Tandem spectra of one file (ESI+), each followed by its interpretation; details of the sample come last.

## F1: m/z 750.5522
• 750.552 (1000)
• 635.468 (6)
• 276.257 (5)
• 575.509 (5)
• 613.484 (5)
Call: C41H77NNaO9+; most likely C41H77NO9 as [M+Na]+. No structure assigned. Class: Sphingolipids. This scan alone may not settle the call. Confidence 0.82. RT = 7.2 min.
Annotated peaks: 750.552: precursor; 613.484: C39H65O5+

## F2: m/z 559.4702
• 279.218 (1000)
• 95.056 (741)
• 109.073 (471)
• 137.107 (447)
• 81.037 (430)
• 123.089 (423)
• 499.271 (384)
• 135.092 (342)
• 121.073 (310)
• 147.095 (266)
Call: Low-mass fragments fit 137.107 C8H13N2+, 135.092 C8H11N2+. No formula scored well. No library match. RT = 7.2 min

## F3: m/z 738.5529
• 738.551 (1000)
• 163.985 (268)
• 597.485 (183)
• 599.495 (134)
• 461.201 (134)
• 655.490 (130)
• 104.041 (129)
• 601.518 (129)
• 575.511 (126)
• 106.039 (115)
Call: Ion formula probably C40H77NNaO9+. Another ion of the same compound would help confirm this. Confidence 0.74. RT = 7.2 min

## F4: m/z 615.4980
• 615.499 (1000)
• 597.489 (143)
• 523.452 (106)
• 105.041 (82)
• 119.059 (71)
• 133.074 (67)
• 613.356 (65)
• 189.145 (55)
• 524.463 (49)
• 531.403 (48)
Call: No formula scored well. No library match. RT = 7.2 min

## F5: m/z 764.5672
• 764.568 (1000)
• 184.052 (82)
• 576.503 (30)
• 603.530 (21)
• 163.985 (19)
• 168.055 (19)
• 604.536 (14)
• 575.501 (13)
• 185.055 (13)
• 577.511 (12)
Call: A weak lead: HexCer 36:2;O3, C42H79NO9, [M+Na]+. Another ion of the same compound would help confirm this. Confidence 0.69. RT = 7.3 min.
Annotated peaks: 764.568: precursor; 603.530: C37H72NaO4+; 184.052: C12H8O2+•

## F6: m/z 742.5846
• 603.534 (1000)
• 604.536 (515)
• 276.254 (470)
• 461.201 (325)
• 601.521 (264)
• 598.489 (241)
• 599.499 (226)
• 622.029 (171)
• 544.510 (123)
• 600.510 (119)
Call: A weak lead: HexCer 36:2;O3, C42H79NO9, [M+H]+. This scan alone may not settle the call. Confidence 0.69. RT = 7.4 min.
Annotated peaks: 603.534: C39H71O4+; 601.521: C39H69O4+; 600.510: C39H68O4+•; 544.510: C36H66NO2+; 276.254: C15H34NO3+

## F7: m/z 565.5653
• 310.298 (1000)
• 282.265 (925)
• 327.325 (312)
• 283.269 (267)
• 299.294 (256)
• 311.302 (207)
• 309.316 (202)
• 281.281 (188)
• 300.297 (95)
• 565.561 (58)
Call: Formula candidates: C36H73N2O2+, score 0.12. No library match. RT = 7.4 min

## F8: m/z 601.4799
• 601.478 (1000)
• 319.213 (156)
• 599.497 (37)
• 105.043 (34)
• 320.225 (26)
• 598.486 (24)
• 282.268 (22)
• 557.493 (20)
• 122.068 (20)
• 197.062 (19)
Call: Formula candidates: C33H65N2O7+, score 0.09. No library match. RT = 7.5 min

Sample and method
Species: Chlorophyllum rachodes
Mass spectrometer: impact HD
Setting: wild collected, mushroom festival, rural
Material: mushroom fruiting body tissue
Extract: methanol
Project: Mount Pisgah Mushrooms 2019 Samples
Tags: Mushrooms, Mount Pisgah
